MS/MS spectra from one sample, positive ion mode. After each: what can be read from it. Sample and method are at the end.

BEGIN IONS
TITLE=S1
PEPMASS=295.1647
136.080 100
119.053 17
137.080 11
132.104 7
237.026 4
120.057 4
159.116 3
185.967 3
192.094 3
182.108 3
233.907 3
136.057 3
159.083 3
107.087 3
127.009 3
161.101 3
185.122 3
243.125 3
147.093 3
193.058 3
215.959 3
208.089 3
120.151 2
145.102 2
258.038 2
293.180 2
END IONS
The ion is C15H23N2O4+. This scan alone may not settle the call. Some main peaks are unassigned, so the spectrum may be mixed. Observed at 2.1 min.

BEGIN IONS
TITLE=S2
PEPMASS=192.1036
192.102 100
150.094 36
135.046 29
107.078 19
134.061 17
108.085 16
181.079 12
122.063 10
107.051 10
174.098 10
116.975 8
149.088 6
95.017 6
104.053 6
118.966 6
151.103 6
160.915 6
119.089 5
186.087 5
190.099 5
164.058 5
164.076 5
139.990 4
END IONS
The ion is C11H14NO2+. Observed at 2.4 min.

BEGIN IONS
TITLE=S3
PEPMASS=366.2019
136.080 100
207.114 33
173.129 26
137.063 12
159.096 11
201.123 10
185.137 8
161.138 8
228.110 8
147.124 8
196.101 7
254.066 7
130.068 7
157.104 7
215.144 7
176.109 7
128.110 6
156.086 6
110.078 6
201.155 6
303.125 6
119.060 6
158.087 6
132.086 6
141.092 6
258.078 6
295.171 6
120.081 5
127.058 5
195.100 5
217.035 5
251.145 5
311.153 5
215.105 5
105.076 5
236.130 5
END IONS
Best ion formula, uncertain: C18H28N3O5+. Some main peaks are unassigned, so the spectrum may be mixed. Observed at 2.7 min.

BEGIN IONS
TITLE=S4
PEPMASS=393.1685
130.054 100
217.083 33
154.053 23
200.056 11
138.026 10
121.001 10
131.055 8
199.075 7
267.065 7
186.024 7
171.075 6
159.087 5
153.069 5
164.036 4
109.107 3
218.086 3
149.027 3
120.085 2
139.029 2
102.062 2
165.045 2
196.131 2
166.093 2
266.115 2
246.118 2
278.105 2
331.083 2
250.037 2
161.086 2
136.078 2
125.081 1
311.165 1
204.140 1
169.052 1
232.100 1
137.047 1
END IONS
C16H29N2O7S+; most likely C16H28N2O7S as [M+H]+. No structure assigned. (p = 0.86). Observed at 2.8 min.
Peak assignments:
- 267.065 = C8H15N2O6S+
- 217.083 = C8H13N2O5+
- 200.056 = C8H10NO5+
- 186.024 = C7H8NO3S+
- 164.036 = C8H6NO3+
- 153.069 = C4H13N2O2S+
- 138.026 = C6H6N2S+•
- 130.054 = C8H6N2+•

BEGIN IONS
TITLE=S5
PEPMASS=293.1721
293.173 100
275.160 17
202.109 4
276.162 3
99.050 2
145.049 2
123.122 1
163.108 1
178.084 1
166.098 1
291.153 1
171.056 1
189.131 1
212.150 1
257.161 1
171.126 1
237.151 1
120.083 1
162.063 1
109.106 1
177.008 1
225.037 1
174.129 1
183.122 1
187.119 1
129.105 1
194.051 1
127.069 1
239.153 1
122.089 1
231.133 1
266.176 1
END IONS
Best ion formula, uncertain: C15H26NaO4+. This scan alone may not settle the call. Observed at 2.8 min.

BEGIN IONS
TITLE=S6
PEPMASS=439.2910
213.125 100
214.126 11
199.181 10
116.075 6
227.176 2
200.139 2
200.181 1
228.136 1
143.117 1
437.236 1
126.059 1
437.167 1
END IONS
[M+H]+ of C22H38N4O5; a weak lead is CCC(C)C(N)C(=O)NC(CC(C)C)C(=O)N1CCCC1C(=O)N1CCCC1C(=O)O or something close to it. (p = 0.51). Observed at 2.8 min.
Peak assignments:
- 213.125 = C10H17N2O3+
- 199.181 = C11H23N2O+
Structure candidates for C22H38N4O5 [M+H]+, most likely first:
- CCC(C)C(N)C(=O)NC(CC(C)C)C(=O)N1CCCC1C(=O)N1CCCC1C(=O)O 0.15
- CCC(C)C(NC(=O)C(N)CC(C)C)C(=O)N1CCCC1C(=O)N1CCCC1C(=O)O (in silico) 0.06
- CC(C)CC(N)C(=O)NC(CC(C)C)C(=O)N1CCCC1C(=O)N1CCCC1C(=O)O (in silico) 0.05
- CCC(C)C(N)C(=O)NC(C(=O)N1CCCC1C(=O)N1CCCC1C(=O)O)C(C)CC (in silico) 0.04
- other 0.70

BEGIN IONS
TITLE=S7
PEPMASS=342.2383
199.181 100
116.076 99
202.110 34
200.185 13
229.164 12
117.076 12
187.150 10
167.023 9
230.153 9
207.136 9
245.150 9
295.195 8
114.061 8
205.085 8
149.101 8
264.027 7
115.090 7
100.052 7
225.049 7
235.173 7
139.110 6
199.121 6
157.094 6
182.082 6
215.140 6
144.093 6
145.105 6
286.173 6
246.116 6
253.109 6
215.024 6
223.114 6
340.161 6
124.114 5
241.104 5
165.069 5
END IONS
C17H32N3O4+; most likely C17H31N3O4 as [M+H]+. No structure assigned. Some main peaks are unassigned, so the spectrum may be mixed. Observed at 2.8 min.

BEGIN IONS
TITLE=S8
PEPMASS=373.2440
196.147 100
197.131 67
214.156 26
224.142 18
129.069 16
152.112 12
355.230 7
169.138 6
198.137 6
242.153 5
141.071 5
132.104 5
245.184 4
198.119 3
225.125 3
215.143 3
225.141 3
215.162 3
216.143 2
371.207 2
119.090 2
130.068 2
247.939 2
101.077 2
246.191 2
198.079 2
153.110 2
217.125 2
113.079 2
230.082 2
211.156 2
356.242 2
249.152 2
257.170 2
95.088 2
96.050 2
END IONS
Best ion formula, uncertain: C17H33N4O5+. This scan alone may not settle the call. (p = 0.76). Observed at 2.9 min.
Peak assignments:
- 214.156 = C10H20N3O2+
- 141.071 = C11H9+

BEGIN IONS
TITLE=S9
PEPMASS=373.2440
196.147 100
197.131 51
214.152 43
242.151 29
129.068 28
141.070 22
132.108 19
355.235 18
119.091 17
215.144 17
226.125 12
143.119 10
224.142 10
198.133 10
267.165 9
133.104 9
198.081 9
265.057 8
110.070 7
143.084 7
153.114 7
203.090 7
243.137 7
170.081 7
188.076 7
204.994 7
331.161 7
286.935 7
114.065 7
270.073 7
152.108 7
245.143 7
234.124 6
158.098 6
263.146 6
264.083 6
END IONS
Best ion formula, uncertain: C17H33N4O5+. (p = 0.78). Observed at 2.9 min.
Peak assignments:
- 355.235 = C17H31N4O4+
- 243.137 = C11H19N2O4+
- 242.151 = C11H20N3O3+
- 226.125 = C15H16NO+
- 215.144 = C15H19O+
- 158.098 = C11H12N+
- 153.114 = C7H13N4+
- 152.108 = C9H14NO+
- 143.119 = C7H15N2O+
- 141.070 = C11H9+

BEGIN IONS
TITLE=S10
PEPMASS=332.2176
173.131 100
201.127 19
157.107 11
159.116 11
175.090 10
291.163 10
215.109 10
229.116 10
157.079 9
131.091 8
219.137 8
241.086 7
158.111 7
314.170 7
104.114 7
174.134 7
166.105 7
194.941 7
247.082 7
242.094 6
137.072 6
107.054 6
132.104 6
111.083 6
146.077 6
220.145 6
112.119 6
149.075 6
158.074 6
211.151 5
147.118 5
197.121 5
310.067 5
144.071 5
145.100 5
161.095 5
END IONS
The ion is C15H30N3O5+. Some main peaks are unassigned, so the spectrum may be mixed. Observed at 2.9 min.

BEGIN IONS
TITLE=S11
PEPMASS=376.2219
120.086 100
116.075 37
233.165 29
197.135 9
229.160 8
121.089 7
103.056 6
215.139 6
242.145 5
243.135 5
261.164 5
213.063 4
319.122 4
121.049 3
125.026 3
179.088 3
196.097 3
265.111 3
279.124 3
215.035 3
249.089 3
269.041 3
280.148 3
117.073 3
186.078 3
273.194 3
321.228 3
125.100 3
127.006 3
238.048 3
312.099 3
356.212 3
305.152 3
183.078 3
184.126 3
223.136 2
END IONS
C20H30N3O4+; most likely C20H29N3O4 as [M+H]+. No structure assigned. Some main peaks are unassigned, so the spectrum may be mixed. Observed at 3.0 min.

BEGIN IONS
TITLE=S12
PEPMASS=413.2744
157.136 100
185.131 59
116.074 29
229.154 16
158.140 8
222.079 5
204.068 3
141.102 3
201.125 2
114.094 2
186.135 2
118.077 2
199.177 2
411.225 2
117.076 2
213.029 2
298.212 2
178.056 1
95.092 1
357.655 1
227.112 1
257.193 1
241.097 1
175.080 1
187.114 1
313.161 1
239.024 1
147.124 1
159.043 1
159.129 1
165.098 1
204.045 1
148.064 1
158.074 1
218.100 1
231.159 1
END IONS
The ion is C20H37N4O5+. This scan alone may not settle the call. Some main peaks are unassigned, so the spectrum may be mixed. Observed at 3.1 min.

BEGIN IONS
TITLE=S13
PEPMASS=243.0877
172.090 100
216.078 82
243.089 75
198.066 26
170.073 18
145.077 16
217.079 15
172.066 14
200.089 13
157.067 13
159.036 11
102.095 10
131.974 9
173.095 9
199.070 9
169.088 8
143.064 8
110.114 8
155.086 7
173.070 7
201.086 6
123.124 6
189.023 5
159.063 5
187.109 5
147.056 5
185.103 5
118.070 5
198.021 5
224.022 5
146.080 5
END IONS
Likely lumichrome, Cc1cc2nc3[nH]c(=O)[nH]c(=O)c3nc2cc1C (C12H10N4O2, [M+H]+). Observed at 3.4 min.

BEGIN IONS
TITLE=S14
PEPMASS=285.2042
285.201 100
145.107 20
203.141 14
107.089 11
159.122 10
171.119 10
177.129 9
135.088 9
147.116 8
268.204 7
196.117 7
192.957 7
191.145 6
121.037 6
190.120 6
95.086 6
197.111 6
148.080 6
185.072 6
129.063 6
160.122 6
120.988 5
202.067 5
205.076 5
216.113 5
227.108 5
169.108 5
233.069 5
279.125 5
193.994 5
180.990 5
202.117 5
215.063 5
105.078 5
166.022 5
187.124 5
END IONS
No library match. No confident formula. Observed at 3.5 min.

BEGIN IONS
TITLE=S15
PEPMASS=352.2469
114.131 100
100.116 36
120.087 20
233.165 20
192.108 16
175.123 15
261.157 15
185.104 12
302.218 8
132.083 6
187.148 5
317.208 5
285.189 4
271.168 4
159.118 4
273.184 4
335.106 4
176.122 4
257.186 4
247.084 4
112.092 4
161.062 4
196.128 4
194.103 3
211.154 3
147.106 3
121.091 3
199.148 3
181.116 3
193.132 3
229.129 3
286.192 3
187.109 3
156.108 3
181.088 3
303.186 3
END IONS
Best ion formula, uncertain: C20H34NO4+. This scan alone may not settle the call. Some main peaks are unassigned, so the spectrum may be mixed. Observed at 3.6 min.

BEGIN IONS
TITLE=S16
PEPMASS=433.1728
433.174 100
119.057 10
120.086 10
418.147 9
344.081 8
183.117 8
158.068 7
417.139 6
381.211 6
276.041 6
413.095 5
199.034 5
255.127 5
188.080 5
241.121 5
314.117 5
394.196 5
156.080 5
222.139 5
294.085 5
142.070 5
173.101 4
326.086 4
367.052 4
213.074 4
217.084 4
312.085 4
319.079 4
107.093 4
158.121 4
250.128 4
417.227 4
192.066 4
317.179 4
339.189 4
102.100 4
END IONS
The ion is C23H26N2NaO5+. This ion alone may not settle the call. Observed at 3.6 min.

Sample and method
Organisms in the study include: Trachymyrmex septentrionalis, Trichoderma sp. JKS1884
Instrument: maXis
This injection: extract: dichloromethane:methanol 2:1; treatment: PBS control; material: fungus garden; time: day 4
Data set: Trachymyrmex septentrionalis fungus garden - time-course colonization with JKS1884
